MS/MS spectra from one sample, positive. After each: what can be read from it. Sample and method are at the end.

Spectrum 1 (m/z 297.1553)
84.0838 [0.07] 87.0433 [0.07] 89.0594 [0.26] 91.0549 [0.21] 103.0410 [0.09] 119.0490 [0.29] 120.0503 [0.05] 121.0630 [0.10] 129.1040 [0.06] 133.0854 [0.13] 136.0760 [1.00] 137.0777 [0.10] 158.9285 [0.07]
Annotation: Best ion formula, uncertain: C12H25O8+. This ion alone may not settle the call. Some main peaks are unassigned, so the spectrum may be mixed. Eluted at 117 s.

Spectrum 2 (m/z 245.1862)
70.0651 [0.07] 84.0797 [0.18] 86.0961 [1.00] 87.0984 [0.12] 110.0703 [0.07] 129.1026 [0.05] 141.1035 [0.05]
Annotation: Likely H-Ile-Leu-OH, CCC(C)C(N)C(=O)NC(CC(C)C)C(=O)O or a close isomer (C12H24N2O3, [M+H]+). Confidence 0.77. Eluted at 151 s.
Peak formulas, by exact mass: 70.0651 C4H8N+; 84.0797 C5H10N+; 86.0961 C5H12N+; 129.1026 C6H13N2O+
Candidates for C12H24N2O3 [M+H]+, with the chance of each: Leucylleucine, CC(C)CC(N)C(=O)NC(CC(C)C)C(=O)O (0.30); H-Leu-Ile-OH, CCC(C)C(NC(=O)C(N)CC(C)C)C(=O)O (0.08); H-Ile-Leu-OH, CCC(C)C(N)C(=O)NC(CC(C)C)C(=O)O (0.06); Isoleucylisoleucine, CCC(C)C(N)C(=O)NC(C(=O)O)C(C)CC (0.04); not listed (0.52)

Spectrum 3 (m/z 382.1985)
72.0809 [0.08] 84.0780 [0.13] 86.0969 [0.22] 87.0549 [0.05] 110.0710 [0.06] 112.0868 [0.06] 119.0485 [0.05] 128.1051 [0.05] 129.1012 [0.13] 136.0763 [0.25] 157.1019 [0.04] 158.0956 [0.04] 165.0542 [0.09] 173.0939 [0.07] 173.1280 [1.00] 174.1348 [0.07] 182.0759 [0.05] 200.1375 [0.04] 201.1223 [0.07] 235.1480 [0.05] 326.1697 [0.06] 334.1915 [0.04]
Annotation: Likely formula C18H27N3O6 ([M+H]+, ion C18H28N3O6+). Class: Polypeptides. Confidence 0.96. Eluted at 147 s.
Peak formulas, by exact mass: 72.0809 C4H10N+; 86.0969 C5H12N+; 87.0549 C3H7N2O+; 110.0710 C5H8N3+; 112.0868 C5H10N3+; 119.0485 C8H7O+; 129.1012 C6H13N2O+; 136.0763 C8H10NO+; 157.1019 C12H13+; 158.0956 C11H12N+; 165.0542 C9H9O3+; 173.1280 C8H17N2O2+; 182.0759 C4H12N3O5+; 201.1223 C9H17N2O3+; 326.1697 C15H24N3O5+ (loss of C3H4O)
Candidates for C18H27N3O6 [M+H]+, with the chance of each: Ser-Leu-Tyr, CC(C)CC(NC(=O)C(N)CO)C(=O)NC(Cc1ccc(O)cc1)C(=O)O (0.30); Ser-Ile-Tyr, CCC(C)C(NC(=O)C(N)CO)C(=O)NC(Cc1ccc(O)cc1)C(=O)O (0.12); not listed (0.58)

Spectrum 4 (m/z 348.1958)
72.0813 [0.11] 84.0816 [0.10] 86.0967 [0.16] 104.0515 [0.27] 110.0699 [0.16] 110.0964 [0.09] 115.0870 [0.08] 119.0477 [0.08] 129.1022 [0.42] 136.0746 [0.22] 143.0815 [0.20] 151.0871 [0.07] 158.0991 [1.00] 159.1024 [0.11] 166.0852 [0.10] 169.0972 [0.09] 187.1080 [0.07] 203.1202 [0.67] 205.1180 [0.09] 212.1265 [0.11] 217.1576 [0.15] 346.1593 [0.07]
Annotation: [M+H]+ of C15H29N3O4S; a weak lead is Met-Val-Val, CSCCC(N)C(=O)NC(C(=O)NC(C(=O)O)C(C)C)C(C)C or something close to it. Confidence 0.55. Eluted at 151 s.
Peak formulas, by exact mass: 72.0813 C4H10N+; 84.0816 C5H10N+; 86.0967 C5H12N+; 110.0964 C7H12N+; 115.0870 C5H11N2O+; 129.1022 C6H13N2O+; 136.0746 C8H10NO+; 143.0815 C6H11N2O2+; 151.0871 C8H11N2O+; 158.0991 C8H16NS+; 166.0852 C9H12NO2+; 169.0972 C8H13N2O2+; 187.1080 C8H15N2O3+; 203.1202 C9H19N2OS+; 205.1180 C8H17N2O4+; 217.1576 C13H19N3+•
Candidates for C15H29N3O4S [M+H]+, with the chance of each: Met-Val-Val, CSCCC(N)C(=O)NC(C(=O)NC(C(=O)O)C(C)C)C(C)C (0.55); not listed (0.45)

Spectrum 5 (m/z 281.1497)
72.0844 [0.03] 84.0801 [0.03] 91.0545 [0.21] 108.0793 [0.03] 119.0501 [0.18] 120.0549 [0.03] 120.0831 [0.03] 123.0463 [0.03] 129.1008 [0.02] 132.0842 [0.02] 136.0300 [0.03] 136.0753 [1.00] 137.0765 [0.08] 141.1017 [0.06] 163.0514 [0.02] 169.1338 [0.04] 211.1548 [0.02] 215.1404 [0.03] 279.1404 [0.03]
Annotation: [M+H]+ of C14H20N2O4; a weak lead is Tyrosyl-Valine, CC(C)C(NC(=O)C(N)Cc1ccc(O)cc1)C(=O)O or something close to it. A better scan would help confirm this. Confidence 0.50. Eluted at 37 s.
Peak formulas, by exact mass: 91.0545 C7H7+; 136.0753 C8H10NO+; 141.1017 C7H13N2O+
Candidates for C14H20N2O4 [M+H]+, with the chance of each: Tyrosyl-Valine, CC(C)C(NC(=O)C(N)Cc1ccc(O)cc1)C(=O)O (0.50); Val-Tyr, CC(C)C(N)C(=O)NC(Cc1ccc(O)cc1)C(=O)O (0.04); not listed (0.46)

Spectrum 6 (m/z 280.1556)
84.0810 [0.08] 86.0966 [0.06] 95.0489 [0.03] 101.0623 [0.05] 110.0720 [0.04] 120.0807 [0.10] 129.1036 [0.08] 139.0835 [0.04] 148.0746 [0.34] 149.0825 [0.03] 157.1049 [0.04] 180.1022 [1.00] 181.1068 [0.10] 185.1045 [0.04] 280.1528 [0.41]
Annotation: Best ion formula, uncertain: C15H22NO4+. A better scan would help confirm this. Confidence 0.71. Eluted at 146 s.
Peak formulas, by exact mass: 84.0810 C5H10N+; 86.0966 C5H12N+; 120.0807 C8H10N+; 148.0746 C9H10NO+; 180.1022 C10H14NO2+; 280.1528 C15H22NO4+ (precursor)

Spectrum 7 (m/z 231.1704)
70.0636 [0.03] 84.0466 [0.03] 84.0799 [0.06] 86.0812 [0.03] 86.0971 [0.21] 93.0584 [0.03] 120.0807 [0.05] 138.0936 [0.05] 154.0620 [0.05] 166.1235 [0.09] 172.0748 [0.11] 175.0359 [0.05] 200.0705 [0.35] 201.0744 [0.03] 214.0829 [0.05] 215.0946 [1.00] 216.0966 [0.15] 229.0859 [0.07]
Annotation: Ion formula C11H23N2O3+; adduct and structure open. A better scan would help confirm this. Some main peaks are unassigned, so the spectrum may be mixed. Eluted at 42 s.

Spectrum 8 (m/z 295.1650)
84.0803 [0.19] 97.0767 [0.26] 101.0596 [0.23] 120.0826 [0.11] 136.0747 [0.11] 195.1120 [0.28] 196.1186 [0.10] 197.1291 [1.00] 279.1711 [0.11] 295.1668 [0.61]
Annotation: By mass alone: 101.0596 C5H9O2+, 84.0803 C5H10N+. No confident formula. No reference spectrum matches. Eluted at 133 s.

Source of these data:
Source: Homo sapiens
Instrument: maXis
Preparation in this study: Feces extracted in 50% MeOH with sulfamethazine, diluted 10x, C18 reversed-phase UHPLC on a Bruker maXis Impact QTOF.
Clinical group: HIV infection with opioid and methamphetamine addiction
Method: C18 RP-UHPLC, Bruker maXis Impact
Material: feces
Extract: 50% methanol
Treatment: with buffer
Dataset: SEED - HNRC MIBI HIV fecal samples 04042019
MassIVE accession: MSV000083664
